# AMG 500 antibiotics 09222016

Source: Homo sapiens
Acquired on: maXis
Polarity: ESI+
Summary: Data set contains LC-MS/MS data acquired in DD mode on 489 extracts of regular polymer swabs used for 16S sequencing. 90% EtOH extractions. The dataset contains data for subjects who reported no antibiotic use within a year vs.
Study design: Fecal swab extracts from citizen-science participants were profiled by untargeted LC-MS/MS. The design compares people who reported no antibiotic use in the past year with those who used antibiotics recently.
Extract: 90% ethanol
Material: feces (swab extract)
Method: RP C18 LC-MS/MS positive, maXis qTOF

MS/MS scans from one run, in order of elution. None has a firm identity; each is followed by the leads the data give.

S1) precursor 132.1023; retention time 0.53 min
weak (<5%):
81.0461,87.1004,112.0227,113.0298,123.0796
medium (5-20%):
103.0553
strong (>20%):
86.0971 [C5H12N+ (loss of CH2O2)],132.1023 [C6H14NO2+ (precursor)]
Interpretation: C6H14NO2+; most likely C6H13NO2 as [M+H]+. No structure assigned. A better scan would help confirm this. Confidence 0.89.
Ranked candidates for C6H13NO2 [M+H]+: Isoleucine, CCC(C)C(N)C(=O)O 0.27; Leucine, CC(C)CC(N)C(=O)O 0.03; not listed 0.70

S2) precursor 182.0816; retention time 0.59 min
medium (5-20%):
84.9606,91.0570,95.0639,97.9685,110.0704,112.9675,115.9619,115.9810,119.0500 [C8H7O+ (loss of CH5NO2)],121.0929,122.0547,131.9748,139.0712,139.9669,143.0631,148.0977,162.0306,163.8127,164.0689,177.9767,179.9806
strong (>20%):
113.9647,123.0455,136.0768 [C8H10NO+ tyrosine immonium],147.0458,159.9706,165.0555 [C9H9O3+ (loss of NH3)],182.0795 [C9H12NO3+ (precursor)]
Interpretation: Likely Tyrosine, NC(Cc1ccc(O)cc1)C(=O)O (C9H11NO3, [M+H]+). Likely class: Carboxylic acids and derivatives. Confidence 0.88.
Ranked candidates for C9H11NO3 [M+H]+: Tyrosine, NC(Cc1ccc(O)cc1)C(=O)O 0.88; not listed 0.12

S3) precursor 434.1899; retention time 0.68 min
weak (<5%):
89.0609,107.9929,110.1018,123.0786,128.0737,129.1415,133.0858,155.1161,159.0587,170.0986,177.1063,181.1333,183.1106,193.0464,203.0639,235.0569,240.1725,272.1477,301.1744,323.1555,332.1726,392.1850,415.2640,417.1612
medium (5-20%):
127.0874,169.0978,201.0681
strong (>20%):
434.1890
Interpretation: Small ions: 169.0978 C8H13N2O2+, 133.0858 C6H13O3+. Possible markers: 133.0858 (polyethylene glycol unit).

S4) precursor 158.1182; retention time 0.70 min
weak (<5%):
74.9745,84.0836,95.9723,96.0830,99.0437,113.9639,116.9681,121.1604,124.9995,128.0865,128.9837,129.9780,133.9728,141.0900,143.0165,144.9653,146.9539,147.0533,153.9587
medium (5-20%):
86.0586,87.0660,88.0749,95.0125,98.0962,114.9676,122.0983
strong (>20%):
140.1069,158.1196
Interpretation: Precursor loses H2O to 140.1069, 2 H2O to 122.0983, C3H9N to 99.0437, C2H4O2 to 98.0962. Small ions: 140.1069 C8H14NO+, 98.0962 C6H12N+.

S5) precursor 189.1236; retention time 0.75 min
medium (5-20%):
75.0622,84.0803 [C5H10N+ (loss of C3H7NO3)],107.9514,115.0529,116.0732,117.0624,118.0599,119.0692,121.9667,126.0967,130.0830,140.0506,142.0654,142.1227,142.9883,143.0751,144.0813,144.1338,146.0616,148.0530,153.0564,162.0771,165.0111,170.0567
strong (>20%):
86.0967 [C5H12N+ (loss of C3H5NO3)],132.1022 [C6H14NO2+ (loss of C2H3NO)],143.1162,189.1198
Interpretation: C8H17N2O3+; most likely C8H16N2O3 as [M+H]+. No structure assigned. Confidence 0.99.
Ranked candidates for C8H16N2O3 [M+H]+: Gly-Leu, CC(C)CC(NC(=O)CN)C(=O)O 0.36; Gly-Ile, CCC(C)C(NC(=O)CN)C(=O)O 0.19; 3-methyl-2-(methylcarbamoylamino)pentanoic acid, CCC(C)C(NC(=O)NC)C(=O)O 0.06; not listed 0.39

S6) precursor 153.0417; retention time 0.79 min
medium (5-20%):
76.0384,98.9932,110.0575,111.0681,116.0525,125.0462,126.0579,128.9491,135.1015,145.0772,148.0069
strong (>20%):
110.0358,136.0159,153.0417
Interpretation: Precursor loses NH3 to 136.0159, CO to 125.0462, HNCO to 110.0358.

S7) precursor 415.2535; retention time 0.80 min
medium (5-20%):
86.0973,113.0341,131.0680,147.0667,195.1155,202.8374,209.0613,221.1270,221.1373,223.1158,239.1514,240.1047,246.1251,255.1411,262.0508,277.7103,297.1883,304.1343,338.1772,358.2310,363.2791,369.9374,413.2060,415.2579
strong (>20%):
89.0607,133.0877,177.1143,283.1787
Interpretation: Likely Nonaethylene glycol, OCCOCCOCCOCCOCCOCCOCCOCCOCCO (C18H38O10, [M+H]+).

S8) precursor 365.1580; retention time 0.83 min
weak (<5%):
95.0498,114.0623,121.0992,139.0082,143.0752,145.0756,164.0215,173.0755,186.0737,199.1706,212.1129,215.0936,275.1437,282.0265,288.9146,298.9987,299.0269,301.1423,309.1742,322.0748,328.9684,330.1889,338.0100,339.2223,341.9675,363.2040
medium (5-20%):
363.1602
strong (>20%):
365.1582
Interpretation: Precursor loses CH2O2 + H2O to 301.1423. Small ions: 95.0498 C6H7O+.

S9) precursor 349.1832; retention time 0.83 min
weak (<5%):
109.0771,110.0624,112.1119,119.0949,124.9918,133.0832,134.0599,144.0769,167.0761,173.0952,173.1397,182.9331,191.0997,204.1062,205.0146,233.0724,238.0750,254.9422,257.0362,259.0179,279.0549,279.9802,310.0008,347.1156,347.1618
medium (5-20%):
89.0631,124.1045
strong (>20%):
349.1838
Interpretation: Composition C14H30NaO8+; not identified further. This ion alone may not settle the call.

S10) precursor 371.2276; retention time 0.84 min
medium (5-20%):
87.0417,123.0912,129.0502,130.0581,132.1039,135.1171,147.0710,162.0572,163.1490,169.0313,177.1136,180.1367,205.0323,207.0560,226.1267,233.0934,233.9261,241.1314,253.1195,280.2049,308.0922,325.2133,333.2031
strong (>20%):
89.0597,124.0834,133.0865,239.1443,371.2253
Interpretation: Tentative composition C16H35O9+. Much of the strong signal is not assigned to this ion.

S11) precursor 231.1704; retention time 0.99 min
weak (<5%):
100.9648,114.0534,116.0019,121.9700,128.0734,136.0732,156.0027,157.1668,158.9523,160.9757,168.9239,171.0316,176.1279,179.9671,184.0884,185.1248,190.1197,207.9468,209.0281,213.1582,213.9220
medium (5-20%):
84.0774,116.0687,132.1015 [C6H14NO2+ (loss of C5H9NO)],154.9874,185.1674,231.1696 [C11H23N2O3+ (precursor)]
strong (>20%):
86.0972 [C5H12N+ (loss of C6H11NO3)]
Interpretation: C11H23N2O3+; most likely C11H22N2O3 as [M+H]+. No structure assigned. A better scan would help confirm this. Confidence 0.81.

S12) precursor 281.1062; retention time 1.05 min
medium (5-20%):
89.0588,107.0488 [C7H7O+ (loss of C5H10N4OS)],116.0723,116.9648,118.0821,126.0556 [C6H8NO2+ (loss of C6H9N3S)],135.0662 [C6H7N4+ (loss of C6H10O2S)],136.0350 [C8H8S+•],137.0821 [C6H9N4+ (loss of C6H8O2S)],146.9037,148.0972,162.0913 [C10H12NO+ (loss of C2H5N3OS)],163.1329,167.0105,168.0699,168.9314,171.0963 [C8H15N2S+ (loss of C4H2N2O2)],179.9852,196.0397,207.9958,214.9558,217.0156,223.1077,265.2582,277.8868
strong (>20%):
122.0716 [C6H8N3+ (loss of C6H9NO2S)],123.0800 [C8H11O+ (loss of C4H6N4OS)],281.1081 [C12H17N4O2S+ (precursor)]
Interpretation: [M+H]+ of C12H16N4O2S; best candidate, uncertain: Cc1ncc(Cn2c(C)c(CCO)sc2=O)c(N)n1. A better scan would help confirm this. Confidence 0.67.
Ranked candidates for C12H16N4O2S [M+H]+: Cc1ncc(Cn2c(C)c(CCO)sc2=O)c(N)n1 0.67; not listed 0.33

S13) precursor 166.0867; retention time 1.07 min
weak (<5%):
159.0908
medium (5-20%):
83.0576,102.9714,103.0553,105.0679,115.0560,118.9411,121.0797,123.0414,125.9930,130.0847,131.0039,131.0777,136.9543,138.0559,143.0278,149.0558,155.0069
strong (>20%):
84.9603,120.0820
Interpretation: Tentative composition C9H12NO2+. Much of the strong signal is not assigned to this ion.

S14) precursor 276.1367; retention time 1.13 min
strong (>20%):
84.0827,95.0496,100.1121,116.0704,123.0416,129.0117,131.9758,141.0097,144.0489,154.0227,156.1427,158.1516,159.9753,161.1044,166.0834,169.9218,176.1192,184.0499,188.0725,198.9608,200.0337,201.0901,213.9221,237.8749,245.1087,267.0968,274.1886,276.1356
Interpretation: Small ions: 116.0704 C5H10NO2+, 100.1121 C6H14N+, 95.0496 C6H7O+.

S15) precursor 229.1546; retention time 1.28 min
medium (5-20%):
75.0436 [C3H7O2+ (loss of C8H14N2O)],83.0845,85.0284 [C4H5O2+ (loss of C7H16N2O)],105.0581 [C7H7N+•],112.0854,115.9995,116.0505 [C8H6N+ (loss of C3H15NO3)],136.9470,151.1492,153.9547,154.9630,156.0845,163.9320,182.9482,183.0624,186.9559,201.0013,201.1607 [C10H21N2O2+ (loss of CO)],206.0958,209.9275,211.1713,212.1972
strong (>20%):
86.0969 [C5H12N+ (loss of C6H9NO3)],116.0708 [C5H10NO2+ (loss of C6H11NO)],181.9481,204.9745,211.1089,229.1577 [C11H21N2O3+ (precursor)]
Interpretation: Tentatively H-Ile-Pro-OH, CCC(C)C(N)C(=O)N1CCCC1C(=O)O or a related isomer (C11H20N2O3, [M+H]+). Confidence 0.56.
Ranked candidates for C11H20N2O3 [M+H]+: H-Ile-Pro-OH, CCC(C)C(N)C(=O)N1CCCC1C(=O)O 0.23; Leucylproline, CC(C)CC(N)C(=O)N1CCCC1C(=O)O 0.05; not listed 0.72

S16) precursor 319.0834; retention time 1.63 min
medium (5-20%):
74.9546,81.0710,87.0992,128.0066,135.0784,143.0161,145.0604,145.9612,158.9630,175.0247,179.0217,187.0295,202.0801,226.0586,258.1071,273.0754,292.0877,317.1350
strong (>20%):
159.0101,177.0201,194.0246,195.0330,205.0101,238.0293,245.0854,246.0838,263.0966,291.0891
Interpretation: Precursor loses CO to 291.0891.

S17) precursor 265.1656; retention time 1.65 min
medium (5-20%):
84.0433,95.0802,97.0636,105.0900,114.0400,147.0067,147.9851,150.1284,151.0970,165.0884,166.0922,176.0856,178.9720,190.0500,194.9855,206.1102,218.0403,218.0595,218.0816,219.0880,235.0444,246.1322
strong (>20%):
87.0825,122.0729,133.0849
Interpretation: Small ions: 151.0970 C6H15O4+, 150.1284 C10H16N+.

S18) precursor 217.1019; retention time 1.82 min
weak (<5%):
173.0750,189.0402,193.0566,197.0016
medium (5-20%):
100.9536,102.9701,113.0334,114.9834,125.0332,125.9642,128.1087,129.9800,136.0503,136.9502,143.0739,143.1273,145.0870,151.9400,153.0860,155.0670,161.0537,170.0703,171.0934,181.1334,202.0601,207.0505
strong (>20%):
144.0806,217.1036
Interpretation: No confident match or formula.

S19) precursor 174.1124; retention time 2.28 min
weak (<5%):
132.0424,143.0776
medium (5-20%):
83.0844,90.9028,91.0557,108.9141,119.0208,121.0619,128.0486,129.1100,131.9504,132.0040,144.0833,149.9408,150.0136,155.9770,156.1042,156.9612,167.0018,167.9528,174.1158
strong (>20%):
86.0968 [C5H12N+ (loss of C3H4O3)],128.1060,132.1028 [C6H14NO2+ (loss of C2H2O)],146.0600
Interpretation: Tentative composition C8H16NO3+. This spectrum alone may not be enough to confirm it. Confidence 0.83.
Ranked candidates for C8H15NO3 [M+H]+: N-acetyl-l-leucine, CC(=O)NC(CC(C)C)C(=O)O 0.42; not listed 0.58
